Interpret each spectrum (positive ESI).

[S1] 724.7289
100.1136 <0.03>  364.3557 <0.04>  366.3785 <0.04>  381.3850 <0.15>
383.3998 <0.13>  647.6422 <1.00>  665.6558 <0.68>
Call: Neutral losses: C3H9N to 665.6558. Tentative formulas, best first: C50H94NO+ 0.10. Elutes at 630 s.

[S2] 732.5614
245.2256 <0.02>  262.2536 <0.10> [C18H32N+]  272.2628 <0.04>  280.2676 <0.11> [C18H34NO+]
298.2766 <0.04> [C18H36NO2+]  314.2664 <0.02>  316.2774 <0.03>  384.3255 <0.07> [C26H42NO+]
387.3416 <0.03>  401.3448 <0.03>  495.2703 <0.04>  516.4784 <0.03>
534.4905 <0.16> [C34H64NO3+]  552.4991 <0.85> [C34H66NO4+]  570.5096 <1.00> [C34H68NO5+]  665.5986 <0.03>
669.6113 <0.07>  687.6193 <0.03>  701.6262 <0.03>  714.5563 <0.02>
732.5615 <0.13> [C40H78NO10+ precursor]
Call: Tentatively the lipid HexCer 34:1;O4 (C40H77NO10, [M+H]+). Estimated probability 0.52. Elutes at 625 s.

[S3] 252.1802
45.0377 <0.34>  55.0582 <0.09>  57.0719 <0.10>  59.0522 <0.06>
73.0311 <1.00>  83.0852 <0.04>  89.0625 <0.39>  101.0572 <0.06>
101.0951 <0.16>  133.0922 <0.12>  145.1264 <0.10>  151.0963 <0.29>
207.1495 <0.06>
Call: Composition C11H26NO5+; not identified further. This ion alone may not settle the call. Some main peaks are unassigned, so the spectrum may be mixed. Elutes at 635 s.

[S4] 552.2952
91.0552 <0.16> [C7H7+]  105.0698 <0.17> [C8H9+]  107.0503 <0.56> [C7H7O+]  121.0663 <0.31> [C8H9O+]
133.0642 <0.72> [C9H9O+]  135.0834 <0.21>  145.0646 <0.56> [C10H9O+]  147.0819 <0.54> [C10H11O+]
163.0764 <1.00> [C10H11O2+]  171.0840 <0.23>  173.0966 <0.18> [C12H13O+]  177.0912 <0.37> [C11H13O2+]
217.0940 <0.19>  251.1173 <0.22>  267.1086 <0.25>  269.1210 <0.22>
277.1190 <0.16>  325.1428 <0.35> [C20H21O4+]  343.1558 <0.18> [C20H23O5+]  475.2124 <0.32> [C29H31O6+ (loss of C3H11NO)]
534.4804 <0.51>  552.2998 <0.98> [C32H42NO7+ precursor]
Call: Tentative composition C32H42NO7+. Estimated probability 0.80. Elutes at 633 s.

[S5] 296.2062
45.0375 <0.33>  55.0570 <0.14>  57.0719 <0.13> [C4H9+]  69.0705 <0.03>
73.0310 <1.00>  83.0865 <0.04>  87.0452 <0.04>  89.0609 <0.78> [C4H9O2+]
101.0963 <0.26> [C6H13O+]  102.1333 <0.09>  117.0906 <0.08> [C6H13O2+]  133.0859 <0.28> [C6H13O3+]
145.1243 <0.29> [C8H17O2+]  149.0238 <0.11>  177.1129 <0.08> [C8H17O4+]  195.1225 <0.13> [C8H19O5+]
251.1874 <0.56> [C12H27O5+ (loss of CH3NO)]
Call: Likely formula C13H26O6 ([M+NH4]+, ion C13H30NO6+). Estimated probability 0.92. Elutes at 635 s.
Ranked candidates for C13H26O6 [M+NH4]+: CCCCOCCOCCOCCOCCOC=O (in silico) (0.22); none of these (0.78)

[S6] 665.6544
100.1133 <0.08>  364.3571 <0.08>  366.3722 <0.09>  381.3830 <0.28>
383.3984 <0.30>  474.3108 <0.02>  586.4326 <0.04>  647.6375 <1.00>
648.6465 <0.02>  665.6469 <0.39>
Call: Likely formula C42H84N2O3 ([M+H]+, ion C42H85N2O3+). Elutes at 630 s.

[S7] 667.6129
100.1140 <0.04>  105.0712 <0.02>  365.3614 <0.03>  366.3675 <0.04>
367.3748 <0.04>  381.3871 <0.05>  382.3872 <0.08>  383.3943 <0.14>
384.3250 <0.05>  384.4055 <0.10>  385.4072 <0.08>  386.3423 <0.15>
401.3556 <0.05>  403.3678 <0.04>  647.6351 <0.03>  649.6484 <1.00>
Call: Tentative composition C44H79N2O2+. This scan alone may not settle the call. Some main peaks are unassigned, so the spectrum may be mixed. Elutes at 632 s.

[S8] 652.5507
67.0581 <0.03>  81.0715 <0.04>  95.0869 <0.04> [C7H11+]  149.1342 <0.08> [C11H17+]
153.1297 <0.04>  159.1148 <0.03>  183.1373 <0.07> [C11H19O2+]  249.1506 <0.03>
251.2433 <0.11>  251.2574 <0.03>  279.2290 <0.14>  337.2705 <0.06>
339.2820 <0.16>  339.2993 <0.18>  353.2692 <0.17> [C21H37O4+]  355.2850 <0.04> [C21H39O4+]
495.2761 <0.09>  551.3422 <0.13>  607.3991 <0.14>  617.5100 <1.00> [C39H69O5+ (loss of H2O + NH3)]
617.5394 <0.15>  635.5493 <0.08>
Call: Likely formula C39H70O6 ([M+NH4]+, ion C39H74NO6+). Estimated probability 0.89. Elutes at 627 s.

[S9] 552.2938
105.0717 <0.20> [C8H9+]  107.0517 <0.46>  121.0674 <0.26>  133.0663 <0.61> [C9H9O+]
145.0674 <0.43>  147.0820 <0.43> [C10H11O+]  163.0757 <1.00> [C10H11O2+]  171.0817 <0.15> [C12H11O+]
177.0912 <0.14> [C11H13O2+]  181.0886 <0.22>  189.0898 <0.23> [C12H13O2+]  193.0859 <0.32> [C11H13O3+]
250.2539 <0.19> [C17H32N+]  264.2645 <0.25>  269.1111 <0.16>  277.1259 <0.18>
278.2869 <0.26>  325.1449 <0.43> [C20H21O4+]  475.2159 <0.25> [C29H31O6+ (loss of C3H11NO)]  516.4735 <0.16>
534.4866 <0.78>  552.2964 <0.43> [C32H42NO7+ precursor]
Call: Tentative composition C32H42NO7+. Estimated probability 0.82. Elutes at 635 s.

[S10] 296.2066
45.0366 <0.59>  57.0716 <0.12> [C4H9+]  73.0279 <1.00> [C3H5O2+]  79.0566 <0.14>
89.0606 <0.84> [C4H9O2+]  101.0948 <0.44> [C6H13O+]  102.1320 <0.12>  105.0741 <0.16>
107.0721 <0.25> [C4H11O3+]  123.1201 <0.13>  133.0850 <0.44> [C6H13O3+]  145.1186 <0.05>
177.1096 <0.32>  195.1183 <0.17>  251.1781 <0.72>  251.1880 <0.13> [C12H27O5+ (loss of CH3NO)]
Call: Likely formula C13H26O6 ([M+NH4]+, ion C13H30NO6+). Estimated probability 0.88. Elutes at 626 s.
Ranked candidates for C13H26O6 [M+NH4]+: CCCCOCCOCCOCCOCCOC=O (in silico) (0.22); none of these (0.78)

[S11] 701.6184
105.0713 <0.02>  131.0864 <0.02>  355.3009 <0.07> [C25H39O+]  367.3015 <0.03>
381.3819 <0.02>  384.3261 <0.48> [C26H42NO+]  401.3521 <0.41> [C26H45N2O+]  665.5944 <1.00> [C44H77N2O2+ (loss of 2 H2O)]
666.5942 <0.06>  667.6114 <0.03>  683.6056 <0.23> [C44H79N2O3+ (loss of H2O)]  701.6170 <0.35> [C44H81N2O4+ precursor]
Call: [M+H]+ of C44H80N2O4; a weak lead is CCCCCCC(O)CCCCCCCCCCC(=O)NCc1cccc(CNC(=O)CCCCCCCCCCC(O)CCCCCC)c1 or something close to it. Class: Fatty Acyls. Estimated probability 0.55. Elutes at 634 s.
Ranked candidates for C44H80N2O4 [M+H]+: CCCCCCC(O)CCCCCCCCCCC(=O)NCc1cccc(CNC(=O)CCCCCCCCCCC(O)CCCCCC)c1 (0.55); CCCCCCC(O)CCCCCCCCCCC(=O)NCc1ccc(CNC(=O)CCCCCCCCCCC(O)CCCCCC)cc1 (0.05); none of these (0.40)

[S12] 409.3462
55.0557 <0.03> [C4H7+]  81.0716 <0.07> [C6H9+]  83.0852 <0.16> [C6H11+]  95.0872 <0.05> [C7H11+]
97.0684 <0.05>  105.0683 <0.07> [C8H9+]  107.0498 <0.04> [C7H7O+]  133.0653 <0.09> [C9H9O+]
133.1030 <0.13> [C10H13+]  147.1162 <0.02> [C11H15+]  159.0774 <0.03>  175.1035 <0.05>
189.1196 <0.04>  391.3148 <0.08>  409.3445 <1.00> [C29H45O+ precursor]
Call: Likely formula C29H44O ([M+H]+, ion C29H45O+). Class: Steroids and steroid derivatives. This scan alone may not settle the call. Estimated probability 0.73. Elutes at 628 s.
Ranked candidates: CCC(C=CC(C)C1CCC2C3C=CC4=CC(=O)CCC4(C)C3CCC12C)C(C)C as [M+H]+ (in silico) (0.13); 6-Hydroxystigmasta-4,22-dien-3-one, CCC(C=CC(C)C1CCC2C3CC(O)C4=CC(=O)CCC4(C)C3CCC12C)C(C)C as [M+H-H2O]+ (0.05); none of these (0.82)

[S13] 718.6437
384.3271 <0.38>  401.3538 <0.31> [C26H45N2O+]  665.5993 <1.00> [C44H77N2O2+ (loss of 2 H2O + NH3)]  666.5972 <0.03>
683.6098 <0.17> [C44H79N2O3+ (loss of H2O + NH3)]  701.6178 <0.46> [C44H81N2O4+ (loss of NH3)]
Call: Likely formula C44H80N2O4 ([M+NH4]+, ion C44H84N3O4+). Estimated probability 0.72. Elutes at 634 s.
Ranked candidates for C44H80N2O4 [M+NH4]+: CCCCCCC(O)CCCCCCCCCCC(=O)NCc1cccc(CNC(=O)CCCCCCCCCCC(O)CCCCCC)c1 (0.30); CCCCCCC(O)CCCCCCCCCCC(=O)NCc1ccc(CNC(=O)CCCCCCCCCCC(O)CCCCCC)cc1 (0.08); none of these (0.62)

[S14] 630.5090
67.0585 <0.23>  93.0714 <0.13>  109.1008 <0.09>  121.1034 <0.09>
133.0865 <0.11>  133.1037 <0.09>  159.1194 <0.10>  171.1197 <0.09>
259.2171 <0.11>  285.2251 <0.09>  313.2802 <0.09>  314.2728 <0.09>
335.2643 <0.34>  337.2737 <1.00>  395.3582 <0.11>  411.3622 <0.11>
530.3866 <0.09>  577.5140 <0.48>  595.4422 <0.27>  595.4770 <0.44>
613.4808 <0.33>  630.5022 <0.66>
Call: Neutral losses: NH3 to 613.4808, H2O + NH3 to 595.4770. Tentative formulas, best first: C39H68NO5+ 0.67. The first would be C39H64O5 as [M+NH4]+. Assuming C39H68NO5+: main product ions: 613.4808 C39H65O5+, 595.4770 C39H63O4+, 530.3866 C32H52NO5+, 411.3622 C29H47O+, 337.2737 C21H37O3+, 314.2728 C18H36NO3+, 285.2251 C20H29O+, 121.1034 C9H13+, 109.1008 C8H13+, 93.0714 C7H9+. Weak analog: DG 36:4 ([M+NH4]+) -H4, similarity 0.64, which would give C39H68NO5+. Elutes at 627 s.

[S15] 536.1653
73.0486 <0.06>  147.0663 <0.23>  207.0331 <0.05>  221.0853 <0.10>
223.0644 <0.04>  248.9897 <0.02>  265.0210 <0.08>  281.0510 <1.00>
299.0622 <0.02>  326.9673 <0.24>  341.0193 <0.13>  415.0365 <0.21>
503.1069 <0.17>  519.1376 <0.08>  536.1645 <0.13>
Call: Likely siloxane background ion. Estimated probability 0.95. Elutes at 628 s.

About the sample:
MS platform: TripleTOF 5600
Study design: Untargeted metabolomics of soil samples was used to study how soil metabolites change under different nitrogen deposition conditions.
Run type: pooled QC
Method: positive mode, TripleTOF 5600
Title: Nitrogen deposition soil samples
Tags: untargeted soil metabolomics
